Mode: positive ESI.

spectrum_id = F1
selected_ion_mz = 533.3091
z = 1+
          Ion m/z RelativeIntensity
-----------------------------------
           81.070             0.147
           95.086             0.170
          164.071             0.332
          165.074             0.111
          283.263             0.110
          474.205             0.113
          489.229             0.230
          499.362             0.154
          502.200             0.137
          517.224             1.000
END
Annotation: By mass alone: 95.086 C7H11+, 81.070 C6H9+. Retention 846 s.

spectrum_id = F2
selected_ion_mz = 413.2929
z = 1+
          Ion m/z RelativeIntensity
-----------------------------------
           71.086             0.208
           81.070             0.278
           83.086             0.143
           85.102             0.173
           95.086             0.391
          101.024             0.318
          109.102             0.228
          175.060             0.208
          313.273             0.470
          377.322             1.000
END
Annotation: By mass alone: 109.102 C8H13+, 101.024 C4H5O3+, 95.086 C7H11+, 85.102 C6H13+, 83.086 C6H11+, 81.070 C6H9+, 71.086 C5H11+. Retention 847 s.

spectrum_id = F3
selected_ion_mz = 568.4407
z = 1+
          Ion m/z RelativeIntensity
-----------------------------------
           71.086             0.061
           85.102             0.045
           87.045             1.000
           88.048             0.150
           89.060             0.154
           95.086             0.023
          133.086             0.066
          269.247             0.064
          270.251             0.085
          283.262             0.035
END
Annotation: Tentatively CCCCCCCCCCCCCOCCOCCOCCOCCOCCOCCOCCOC(C)=O or a related isomer (C29H58O9, [M+NH4]+). Likely class: Carboxylic acids and derivatives. Confidence 0.65. Retention 847 s.
Candidates for C29H58O9 [M+NH4]+, with the chance of each: CCCCCCCCCCCCCOCCOCCOCCOCCOCCOCCOCCOC(C)=O (0.65); something else (0.35)
Peaks: m/z 269.247 C17H33O2+; m/z 133.086 C6H13O3+; m/z 89.060 C4H9O2+; m/z 87.045 C4H7O2+; m/z 85.102 C6H13+; m/z 71.086 C5H11+

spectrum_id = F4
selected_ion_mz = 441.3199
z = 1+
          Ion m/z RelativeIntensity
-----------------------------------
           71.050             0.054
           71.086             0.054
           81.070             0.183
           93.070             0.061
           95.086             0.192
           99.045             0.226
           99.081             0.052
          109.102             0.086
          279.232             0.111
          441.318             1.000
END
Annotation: By mass alone: 109.102 C8H13+, 99.081 C6H11O+, 99.045 C5H7O2+, 95.086 C7H11+, 93.070 C7H9+, 81.070 C6H9+, 71.050 C4H7O+. Ranked ion formulas (unconfirmed): C25H45O6+ (score 0.43, explains 96%). Retention 848 s.

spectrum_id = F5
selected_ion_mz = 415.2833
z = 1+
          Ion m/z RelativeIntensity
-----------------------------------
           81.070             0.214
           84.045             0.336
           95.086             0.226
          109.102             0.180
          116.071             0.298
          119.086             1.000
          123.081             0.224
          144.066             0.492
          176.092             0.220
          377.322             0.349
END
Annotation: By mass alone: 144.066 C6H10NO3+, 123.081 C8H11O+, 119.086 C9H11+, 116.071 C5H10NO2+, 109.102 C8H13+, 95.086 C7H11+, 84.045 C4H6NO+, 81.070 C6H9+. Retention 848 s.

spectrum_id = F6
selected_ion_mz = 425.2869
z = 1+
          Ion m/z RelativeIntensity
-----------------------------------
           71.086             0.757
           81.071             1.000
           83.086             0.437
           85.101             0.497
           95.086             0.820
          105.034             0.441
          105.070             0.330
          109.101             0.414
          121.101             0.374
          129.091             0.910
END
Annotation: By mass alone: 129.091 C7H13O2+, 121.101 C9H13+, 109.101 C8H13+, 105.070 C8H9+, 95.086 C7H11+, 85.101 C6H13+, 83.086 C6H11+, 81.071 C6H9+, 71.086 C5H11+. Retention 849 s.

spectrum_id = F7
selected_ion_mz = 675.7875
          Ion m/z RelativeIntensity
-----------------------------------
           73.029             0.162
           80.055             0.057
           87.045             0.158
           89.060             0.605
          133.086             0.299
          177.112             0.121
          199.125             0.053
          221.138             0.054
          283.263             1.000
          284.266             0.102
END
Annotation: By mass alone: 133.086 C6H13O3+, 89.060 C4H9O2+, 87.045 C4H7O2+. Retention 851 s.

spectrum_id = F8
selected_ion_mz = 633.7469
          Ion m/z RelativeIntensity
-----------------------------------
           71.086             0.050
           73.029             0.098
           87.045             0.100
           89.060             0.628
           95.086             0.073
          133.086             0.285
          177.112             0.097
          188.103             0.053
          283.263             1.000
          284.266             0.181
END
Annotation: By mass alone: 133.086 C6H13O3+, 95.086 C7H11+, 89.060 C4H9O2+, 87.045 C4H7O2+. Retention 854 s.

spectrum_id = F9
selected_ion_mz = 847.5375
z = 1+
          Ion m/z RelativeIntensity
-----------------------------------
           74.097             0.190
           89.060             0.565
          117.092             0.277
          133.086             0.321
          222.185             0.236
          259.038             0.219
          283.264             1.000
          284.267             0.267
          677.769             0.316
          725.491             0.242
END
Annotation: By mass alone: 133.086 C6H13O3+, 89.060 C4H9O2+. Retention 854 s.

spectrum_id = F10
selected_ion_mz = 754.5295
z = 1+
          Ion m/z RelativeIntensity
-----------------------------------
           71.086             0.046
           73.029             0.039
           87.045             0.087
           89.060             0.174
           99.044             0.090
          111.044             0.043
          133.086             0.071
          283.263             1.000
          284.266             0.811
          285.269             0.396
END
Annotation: C38H76NO13+; most likely C38H72O13 as [M+NH4]+. No structure assigned. Much of the strong signal is not assigned to this ion. Retention 859 s.

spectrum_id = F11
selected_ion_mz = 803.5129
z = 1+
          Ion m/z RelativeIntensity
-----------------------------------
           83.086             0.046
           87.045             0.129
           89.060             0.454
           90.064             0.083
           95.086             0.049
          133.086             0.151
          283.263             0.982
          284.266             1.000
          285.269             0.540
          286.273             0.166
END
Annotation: By mass alone: 133.086 C6H13O3+, 89.060 C4H9O2+. Retention 861 s.

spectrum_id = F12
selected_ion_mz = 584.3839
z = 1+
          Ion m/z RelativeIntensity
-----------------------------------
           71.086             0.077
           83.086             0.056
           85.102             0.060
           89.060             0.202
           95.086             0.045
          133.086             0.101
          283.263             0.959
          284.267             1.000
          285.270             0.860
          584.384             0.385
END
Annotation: By mass alone: 133.086 C6H13O3+, 89.060 C4H9O2+, 85.102 C6H13+. Retention 864 s.

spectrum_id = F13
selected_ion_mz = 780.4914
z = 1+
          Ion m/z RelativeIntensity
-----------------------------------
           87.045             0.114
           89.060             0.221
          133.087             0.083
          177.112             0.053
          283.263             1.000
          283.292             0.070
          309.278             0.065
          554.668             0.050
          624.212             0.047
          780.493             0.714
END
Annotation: By mass alone: 133.087 C6H13O3+, 89.060 C4H9O2+, 87.045 C4H7O2+. Retention 870 s.

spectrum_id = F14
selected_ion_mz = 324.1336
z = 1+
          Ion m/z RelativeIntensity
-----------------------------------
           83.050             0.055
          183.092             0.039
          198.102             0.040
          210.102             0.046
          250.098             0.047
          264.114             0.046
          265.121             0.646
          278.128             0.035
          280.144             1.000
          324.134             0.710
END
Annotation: Tentative composition C18H18N3O3+. This scan alone may not settle the call. Confidence 0.68. Retention 873 s.
Peaks: m/z 324.134 precursor; m/z 280.144 C17H18N3O+ loss of CO2; m/z 265.121 C16H15N3O+•; m/z 264.114 C16H14N3O+ loss of C2H4O2; m/z 250.098 C15H12N3O+ loss of C3H6O2; m/z 210.102 C13H12N3+ loss of C5H6O3; m/z 198.102 C12H12N3+ loss of C6H6O3; m/z 83.050 C5H7O+

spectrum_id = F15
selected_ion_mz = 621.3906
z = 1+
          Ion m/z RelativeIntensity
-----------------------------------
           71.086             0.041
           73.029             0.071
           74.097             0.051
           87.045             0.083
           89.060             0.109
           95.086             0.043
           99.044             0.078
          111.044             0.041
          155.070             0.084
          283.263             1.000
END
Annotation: By mass alone: 155.070 C8H11O3+, 99.044 C5H7O2+, 89.060 C4H9O2+, 87.045 C4H7O2+. Ranked ion formulas (unconfirmed): C35H58O7P+ (score 0.28, explains 76%). Retention 876 s.

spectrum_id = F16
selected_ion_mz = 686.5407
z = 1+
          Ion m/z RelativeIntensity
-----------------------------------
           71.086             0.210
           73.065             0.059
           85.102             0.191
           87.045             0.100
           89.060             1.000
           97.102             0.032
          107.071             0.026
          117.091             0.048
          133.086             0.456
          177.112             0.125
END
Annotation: Tentatively CCCCCCCCCCCCCCCOCCOCCOCCOCCOCCOCCOCCOCCOCCOCCO or a related isomer (C35H72O11, [M+NH4]+). Likely class: Organooxygen compounds. Confidence 0.52. Retention 877 s.
Candidates for C35H72O11 [M+NH4]+, with the chance of each: CCCCCCCCCCCCCCCOCCOCCOCCOCCOCCOCCOCCOCCOCCOCCO (0.40); something else (0.60)
Peaks: m/z 177.112 C8H17O4+; m/z 133.086 C6H13O3+; m/z 117.091 C6H13O2+; m/z 89.060 C4H9O2+; m/z 87.045 C4H7O2+; m/z 85.102 C6H13+; m/z 73.065 C4H9O+; m/z 71.086 C5H11+

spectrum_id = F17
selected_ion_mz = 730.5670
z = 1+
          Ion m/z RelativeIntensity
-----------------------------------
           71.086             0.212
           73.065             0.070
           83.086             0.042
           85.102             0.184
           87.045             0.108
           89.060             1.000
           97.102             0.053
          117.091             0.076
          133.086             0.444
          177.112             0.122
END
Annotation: Tentatively CCCCCCCCCCCCCCCOCCOCCOCCOCCOCCOCCOCCOCCOCCOCCOCCO or a related isomer (C37H76O12, [M+NH4]+). Likely class: Organooxygen compounds. Confidence 0.52. Retention 878 s.
Candidates for C37H76O12 [M+NH4]+, with the chance of each: CCCCCCCCCCCCCCCOCCOCCOCCOCCOCCOCCOCCOCCOCCOCCOCCO (0.52); something else (0.48)
Peaks: m/z 177.112 C8H17O4+; m/z 133.086 C6H13O3+; m/z 117.091 C6H13O2+; m/z 97.102 C7H13+; m/z 89.060 C4H9O2+; m/z 87.045 C4H7O2+; m/z 85.102 C6H13+; m/z 83.086 C6H11+; m/z 73.065 C4H9O+; m/z 71.086 C5H11+

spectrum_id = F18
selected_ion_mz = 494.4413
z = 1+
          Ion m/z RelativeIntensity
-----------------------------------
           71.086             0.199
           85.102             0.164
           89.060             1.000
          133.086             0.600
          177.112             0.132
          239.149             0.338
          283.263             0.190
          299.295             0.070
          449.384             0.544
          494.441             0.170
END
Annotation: Neutral losses: C2H7N to 449.384. By mass alone: 133.086 C6H13O3+, 89.060 C4H9O2+, 85.102 C6H13+. Retention 885 s.

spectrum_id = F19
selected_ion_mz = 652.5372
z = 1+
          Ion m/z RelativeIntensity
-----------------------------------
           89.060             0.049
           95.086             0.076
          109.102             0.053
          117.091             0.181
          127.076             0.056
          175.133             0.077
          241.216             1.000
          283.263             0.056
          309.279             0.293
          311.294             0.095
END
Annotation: By mass alone: 127.076 C7H11O2+, 117.091 C6H13O2+, 109.102 C8H13+, 95.086 C7H11+. Retention 891 s.

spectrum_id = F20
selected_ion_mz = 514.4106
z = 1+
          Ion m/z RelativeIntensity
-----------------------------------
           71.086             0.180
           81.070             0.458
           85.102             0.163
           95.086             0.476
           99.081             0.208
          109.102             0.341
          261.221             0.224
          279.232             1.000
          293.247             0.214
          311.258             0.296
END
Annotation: C29H56NO6+; most likely C29H52O6 as [M+NH4]+. No structure assigned. Confidence 0.85. Retention 893 s.
Peaks: m/z 311.258 C19H35O3+; m/z 293.247 C19H33O2+; m/z 279.232 C18H31O2+; m/z 261.221 C18H29O+; m/z 109.102 C8H13+; m/z 99.081 C6H11O+; m/z 95.086 C7H11+; m/z 85.102 C6H13+; m/z 81.070 C6H9+; m/z 71.086 C5H11+

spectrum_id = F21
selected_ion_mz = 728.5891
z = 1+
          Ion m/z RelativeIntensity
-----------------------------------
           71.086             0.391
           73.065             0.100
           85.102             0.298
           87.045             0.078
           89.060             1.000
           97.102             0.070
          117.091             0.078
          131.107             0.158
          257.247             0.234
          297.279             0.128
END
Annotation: Tentatively CCCCCCCCCCCCOCC(C)OCC(C)OCC(C)OCC(C)OCC(C)OCC(C)OCCOCCOCCOCCO or a related isomer (C38H78O11, [M+NH4]+). Likely class: Organooxygen compounds. Confidence 0.51. Retention 894 s.
Peaks: m/z 297.279 C19H37O2+; m/z 257.247 C16H33O2+; m/z 131.107 C7H15O2+; m/z 117.091 C6H13O2+; m/z 97.102 C7H13+; m/z 87.045 C4H7O2+; m/z 85.102 C6H13+; m/z 73.065 C4H9O+; m/z 71.086 C5H11+

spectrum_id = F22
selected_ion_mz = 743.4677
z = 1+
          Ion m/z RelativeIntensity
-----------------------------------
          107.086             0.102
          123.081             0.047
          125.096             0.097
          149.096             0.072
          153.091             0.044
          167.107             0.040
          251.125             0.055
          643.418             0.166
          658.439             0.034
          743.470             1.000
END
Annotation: C41H68NaO10+; most likely C41H68O10 as [M+Na]+. No structure assigned. Another ion of the same compound would help confirm this. Confidence 0.76. Retention 898 s.
Peaks: m/z 743.470 precursor; m/z 643.418 C36H60NaO8+ loss of C5H8O2; m/z 251.125 C12H20NaO4+; m/z 167.107 C10H15O2+; m/z 153.091 C9H13O2+; m/z 149.096 C10H13O+; m/z 125.096 C8H13O+; m/z 123.081 C8H11O+; m/z 107.086 C8H11+

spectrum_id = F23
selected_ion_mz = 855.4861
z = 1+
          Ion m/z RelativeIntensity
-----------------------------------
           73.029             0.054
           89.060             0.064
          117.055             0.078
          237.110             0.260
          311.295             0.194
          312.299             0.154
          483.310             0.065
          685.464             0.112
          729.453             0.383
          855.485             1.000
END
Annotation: By mass alone: 117.055 C5H9O3+, 89.060 C4H9O2+. Retention 899 s.

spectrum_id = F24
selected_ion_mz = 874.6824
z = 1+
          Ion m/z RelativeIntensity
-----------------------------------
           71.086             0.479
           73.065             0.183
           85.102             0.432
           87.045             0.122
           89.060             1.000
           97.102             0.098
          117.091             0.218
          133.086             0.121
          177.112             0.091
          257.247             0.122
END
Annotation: C45H96NO14+; most likely C45H92O14 as [M+NH4]+. No structure assigned. Confidence 0.71. Retention 901 s.
Peaks: m/z 257.247 C16H33O2+; m/z 177.112 C8H17O4+; m/z 133.086 C6H13O3+; m/z 117.091 C6H13O2+; m/z 97.102 C7H13+; m/z 89.060 C4H9O2+; m/z 87.045 C4H7O2+; m/z 85.102 C6H13+; m/z 73.065 C4H9O+; m/z 71.086 C5H11+

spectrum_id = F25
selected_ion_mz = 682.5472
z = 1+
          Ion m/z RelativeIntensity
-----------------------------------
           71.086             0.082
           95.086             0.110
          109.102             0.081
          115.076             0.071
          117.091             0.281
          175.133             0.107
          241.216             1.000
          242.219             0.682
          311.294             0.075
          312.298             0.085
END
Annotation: Tentatively CCCCCCCCCCCCCCCCCC(=O)OCCOCCOCCOCCOCCOCCOCCOCCOCC or a related isomer (C36H72O10, [M+NH4]+). This scan alone may not settle the call. Confidence 0.59. Retention 903 s.
Candidates for C36H72O10 [M+NH4]+, with the chance of each: CCCCCCCCCCCCCCCCCC(=O)OCCOCCOCCOCCOCCOCCOCCOCCOCC (0.59); CCCCCCCCC=CCCCCCCCCOCCOCCOCCOCCOCCOCCOCCOCCOCCO (0.03); something else (0.38)
Peaks: m/z 311.294 C20H39O2+; m/z 241.216 C15H29O2+; m/z 175.133 C9H19O3+; m/z 117.091 C6H13O2+; m/z 115.076 C6H11O2+; m/z 109.102 C8H13+; m/z 95.086 C7H11+; m/z 71.086 C5H11+

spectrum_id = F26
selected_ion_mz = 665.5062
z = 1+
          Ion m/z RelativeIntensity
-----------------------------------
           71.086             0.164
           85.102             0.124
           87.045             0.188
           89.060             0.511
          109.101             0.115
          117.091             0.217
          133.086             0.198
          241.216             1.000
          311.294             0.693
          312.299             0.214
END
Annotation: By mass alone: 133.086 C6H13O3+, 117.091 C6H13O2+, 109.101 C8H13+, 89.060 C4H9O2+, 87.045 C4H7O2+. Retention 905 s.

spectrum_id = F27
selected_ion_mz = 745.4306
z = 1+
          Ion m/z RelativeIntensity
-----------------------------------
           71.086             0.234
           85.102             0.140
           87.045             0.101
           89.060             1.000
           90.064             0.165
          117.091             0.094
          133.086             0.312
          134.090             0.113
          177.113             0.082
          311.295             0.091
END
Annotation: Tentative composition C40H66KO10+. Another ion of the same compound would help confirm this. Confidence 0.67. Retention 908 s.
Peaks: m/z 311.295 C20H39O2+; m/z 117.091 C6H13O2+; m/z 87.045 C4H7O2+; m/z 85.102 C6H13+; m/z 71.086 C5H11+

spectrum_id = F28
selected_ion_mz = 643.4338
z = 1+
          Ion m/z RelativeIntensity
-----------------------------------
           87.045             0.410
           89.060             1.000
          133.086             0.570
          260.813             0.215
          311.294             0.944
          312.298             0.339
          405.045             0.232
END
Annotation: By mass alone: 133.086 C6H13O3+, 89.060 C4H9O2+. Retention 909 s.

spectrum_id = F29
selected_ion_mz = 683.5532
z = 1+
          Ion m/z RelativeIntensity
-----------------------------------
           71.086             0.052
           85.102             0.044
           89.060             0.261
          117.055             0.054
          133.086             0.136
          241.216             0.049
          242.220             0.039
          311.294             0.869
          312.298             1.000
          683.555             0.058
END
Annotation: By mass alone: 133.086 C6H13O3+, 117.055 C5H9O3+, 89.060 C4H9O2+. Retention 910 s.

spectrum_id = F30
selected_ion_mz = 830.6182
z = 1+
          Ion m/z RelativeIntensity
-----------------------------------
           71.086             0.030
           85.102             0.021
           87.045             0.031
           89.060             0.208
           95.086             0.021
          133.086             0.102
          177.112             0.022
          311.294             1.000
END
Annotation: [M+NH4]+ of C42H84O14; probably CCCCCCCCCCCCCCCCCC(=O)OCCOCCOCCOCCOCCOCCOCCOCCOCCOCCOCCOCCO or a near isomer. Likely class: Fatty Acyls. Confidence 0.72. Retention 920 s.
Candidates for C42H84O14 [M+NH4]+, with the chance of each: CCCCCCCCCCCCCCCCCC(=O)OCCOCCOCCOCCOCCOCCOCCOCCOCCOCCOCCOCCO (0.72); something else (0.28)
Peaks: m/z 311.294 C20H39O2+; m/z 133.086 C6H13O3+; m/z 89.060 C4H9O2+

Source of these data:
Mass spectrometer: Q Exactive
Run details: run type: medium control; extract: methanol
Study: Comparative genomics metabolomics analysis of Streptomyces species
